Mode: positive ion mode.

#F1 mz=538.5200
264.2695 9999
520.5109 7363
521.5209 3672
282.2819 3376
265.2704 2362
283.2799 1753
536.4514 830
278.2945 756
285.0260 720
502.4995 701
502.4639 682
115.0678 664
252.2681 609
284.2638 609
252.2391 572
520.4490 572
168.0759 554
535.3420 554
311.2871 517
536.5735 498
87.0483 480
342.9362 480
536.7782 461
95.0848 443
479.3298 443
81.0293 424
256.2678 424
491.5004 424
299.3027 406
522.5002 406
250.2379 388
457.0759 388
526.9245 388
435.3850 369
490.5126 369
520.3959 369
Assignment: The ion is C34H68NO3+. A better scan would help confirm this. Retention time: 587 s.

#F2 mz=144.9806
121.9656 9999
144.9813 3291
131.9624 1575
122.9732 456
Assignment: Likely inorganic or metal-containing ion. Estimated probability 0.80. Retention time: 588 s.

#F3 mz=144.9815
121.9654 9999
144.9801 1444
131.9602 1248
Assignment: The ion is C2H7ClO3P+. A better scan would help confirm this. Some main peaks are unassigned, so the spectrum may be mixed. Retention time: 589 s.

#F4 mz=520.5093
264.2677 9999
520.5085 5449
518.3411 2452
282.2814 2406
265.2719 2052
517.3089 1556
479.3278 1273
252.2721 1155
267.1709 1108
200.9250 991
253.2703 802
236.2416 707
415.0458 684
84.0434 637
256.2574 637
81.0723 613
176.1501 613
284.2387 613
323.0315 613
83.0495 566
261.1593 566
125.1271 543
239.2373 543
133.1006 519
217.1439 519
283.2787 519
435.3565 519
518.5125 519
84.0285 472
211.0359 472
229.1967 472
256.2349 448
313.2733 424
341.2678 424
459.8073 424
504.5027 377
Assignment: The ion is C34H66NO2+. Retention time: 589 s.

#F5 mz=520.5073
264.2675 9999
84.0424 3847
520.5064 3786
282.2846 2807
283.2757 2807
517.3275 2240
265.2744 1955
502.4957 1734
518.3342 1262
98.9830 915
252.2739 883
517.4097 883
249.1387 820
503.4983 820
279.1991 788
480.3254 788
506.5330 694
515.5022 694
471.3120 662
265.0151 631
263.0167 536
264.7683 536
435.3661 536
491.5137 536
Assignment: The ion is C34H66NO2+. A better scan would help confirm this. Retention time: 591 s.

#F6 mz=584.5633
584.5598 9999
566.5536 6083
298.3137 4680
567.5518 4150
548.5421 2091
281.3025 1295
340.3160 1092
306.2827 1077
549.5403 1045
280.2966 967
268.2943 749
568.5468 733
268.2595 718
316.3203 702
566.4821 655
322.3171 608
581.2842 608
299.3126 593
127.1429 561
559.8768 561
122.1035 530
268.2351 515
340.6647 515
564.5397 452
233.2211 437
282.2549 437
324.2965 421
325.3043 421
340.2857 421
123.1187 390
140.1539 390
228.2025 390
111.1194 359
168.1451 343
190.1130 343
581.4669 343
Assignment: The ion is C36H74NO4+. A better scan would help confirm this. Retention time: 592 s.

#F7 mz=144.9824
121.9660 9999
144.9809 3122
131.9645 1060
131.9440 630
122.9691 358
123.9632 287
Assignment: Likely inorganic or metal-containing ion. Estimated probability 0.80. Retention time: 592 s.

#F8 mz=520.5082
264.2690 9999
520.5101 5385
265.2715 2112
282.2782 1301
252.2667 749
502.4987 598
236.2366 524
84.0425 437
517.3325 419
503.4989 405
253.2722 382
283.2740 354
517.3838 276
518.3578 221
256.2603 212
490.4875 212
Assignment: The ion is C34H66NO2+. A better scan would help confirm this. Estimated probability 0.97. Retention time: 593 s.
Peaks:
520.5101 C34H66NO2+ precursor
502.4987 C34H64NO+
282.2782 C18H36NO+
264.2690 C18H34N+
236.2366 C16H30N+

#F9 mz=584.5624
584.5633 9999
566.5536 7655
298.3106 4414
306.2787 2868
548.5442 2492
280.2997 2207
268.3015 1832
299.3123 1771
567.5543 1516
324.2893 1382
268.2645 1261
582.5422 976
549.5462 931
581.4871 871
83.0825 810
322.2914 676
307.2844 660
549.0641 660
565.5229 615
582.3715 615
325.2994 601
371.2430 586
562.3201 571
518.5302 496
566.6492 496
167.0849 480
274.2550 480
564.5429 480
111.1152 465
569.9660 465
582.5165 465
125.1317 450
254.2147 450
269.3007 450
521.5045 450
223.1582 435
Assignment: The ion is C36H74NO4+. Retention time: 594 s.

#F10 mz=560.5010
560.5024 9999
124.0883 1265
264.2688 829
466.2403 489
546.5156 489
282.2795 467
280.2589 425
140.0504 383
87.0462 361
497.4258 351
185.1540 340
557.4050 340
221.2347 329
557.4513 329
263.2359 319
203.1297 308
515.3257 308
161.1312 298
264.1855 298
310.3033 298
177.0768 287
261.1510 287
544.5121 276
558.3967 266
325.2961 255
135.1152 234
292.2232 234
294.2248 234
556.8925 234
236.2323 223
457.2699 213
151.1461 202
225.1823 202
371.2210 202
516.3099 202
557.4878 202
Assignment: The ion is C34H67NNaO3+. Another ion of the same compound would help confirm this. Retention time: 594 s.

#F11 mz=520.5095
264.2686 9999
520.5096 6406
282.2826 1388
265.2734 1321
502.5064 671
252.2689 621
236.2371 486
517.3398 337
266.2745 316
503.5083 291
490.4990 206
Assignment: The ion is C34H66NO2+. Likely class: Sphingolipids. A better scan would help confirm this. Estimated probability 0.98. Retention time: 595 s.
Peaks:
520.5096 C34H66NO2+ precursor
264.2686 C18H34N+
252.2689 C17H34N+
236.2371 C16H30N+

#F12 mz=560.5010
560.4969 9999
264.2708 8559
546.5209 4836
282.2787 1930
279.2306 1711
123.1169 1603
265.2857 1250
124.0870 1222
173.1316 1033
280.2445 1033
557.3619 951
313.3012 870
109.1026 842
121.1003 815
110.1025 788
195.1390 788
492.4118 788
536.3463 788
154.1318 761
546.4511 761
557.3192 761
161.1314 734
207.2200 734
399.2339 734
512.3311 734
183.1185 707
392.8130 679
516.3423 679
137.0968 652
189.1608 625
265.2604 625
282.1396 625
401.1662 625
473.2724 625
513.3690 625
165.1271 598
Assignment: Small ions: 165.1271 C11H17O+, 124.0870 C6H10N3+, 123.1169 C9H15+. Retention time: 596 s.

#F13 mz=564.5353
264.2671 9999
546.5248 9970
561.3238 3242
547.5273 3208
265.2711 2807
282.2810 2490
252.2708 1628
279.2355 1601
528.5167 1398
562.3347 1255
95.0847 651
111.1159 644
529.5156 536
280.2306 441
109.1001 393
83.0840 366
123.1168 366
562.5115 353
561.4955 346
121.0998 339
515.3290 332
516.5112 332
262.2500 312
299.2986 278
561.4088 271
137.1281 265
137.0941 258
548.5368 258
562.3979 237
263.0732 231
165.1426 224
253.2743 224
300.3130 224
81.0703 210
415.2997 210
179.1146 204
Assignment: The ion is C36H70NO3+. Retention time: 596 s.

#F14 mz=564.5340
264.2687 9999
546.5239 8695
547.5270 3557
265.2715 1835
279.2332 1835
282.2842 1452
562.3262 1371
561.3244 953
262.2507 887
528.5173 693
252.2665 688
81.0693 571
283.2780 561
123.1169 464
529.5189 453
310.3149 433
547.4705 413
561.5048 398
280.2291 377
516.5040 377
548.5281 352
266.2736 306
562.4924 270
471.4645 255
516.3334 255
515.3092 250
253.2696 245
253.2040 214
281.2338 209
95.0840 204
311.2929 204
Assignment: Ion C36H70NO3+, likely [M+H]+ of C36H69NO3; structure open. A better scan would help confirm this. Estimated probability 0.91. Retention time: 597 s.
Peaks:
546.5239 C36H68NO2+
264.2687 C18H34N+
123.1169 C9H15+
81.0693 C6H9+

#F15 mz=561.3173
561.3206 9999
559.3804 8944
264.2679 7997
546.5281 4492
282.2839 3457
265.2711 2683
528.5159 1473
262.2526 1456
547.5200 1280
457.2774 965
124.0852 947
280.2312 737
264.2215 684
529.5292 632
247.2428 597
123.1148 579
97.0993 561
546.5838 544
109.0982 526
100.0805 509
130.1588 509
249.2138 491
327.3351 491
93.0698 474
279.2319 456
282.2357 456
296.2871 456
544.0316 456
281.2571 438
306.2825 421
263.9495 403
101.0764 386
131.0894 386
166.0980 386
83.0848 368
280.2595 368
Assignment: Small ions: 130.1588 C8H20N+, 93.0698 C7H9+. Retention time: 599 s.

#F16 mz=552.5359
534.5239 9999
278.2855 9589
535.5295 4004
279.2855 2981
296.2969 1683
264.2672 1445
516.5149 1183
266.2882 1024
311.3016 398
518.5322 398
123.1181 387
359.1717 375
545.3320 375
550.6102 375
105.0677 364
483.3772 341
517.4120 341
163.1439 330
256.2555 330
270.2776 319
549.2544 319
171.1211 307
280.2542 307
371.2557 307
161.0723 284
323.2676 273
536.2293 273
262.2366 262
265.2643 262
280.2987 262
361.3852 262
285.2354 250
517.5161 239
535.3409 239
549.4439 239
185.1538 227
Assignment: The ion is C35H70NO3+. A better scan would help confirm this. Retention time: 607 s.

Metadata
Source: Homo sapiens
MS platform: maXis
Study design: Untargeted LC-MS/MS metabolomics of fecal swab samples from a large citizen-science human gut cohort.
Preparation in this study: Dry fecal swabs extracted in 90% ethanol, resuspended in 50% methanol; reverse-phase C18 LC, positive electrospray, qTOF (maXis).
Material: feces
Clinical group: unhealthy (not otherwise specified)
Extract: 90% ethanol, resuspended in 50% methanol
Study: AmericanGut3K dataset
Repository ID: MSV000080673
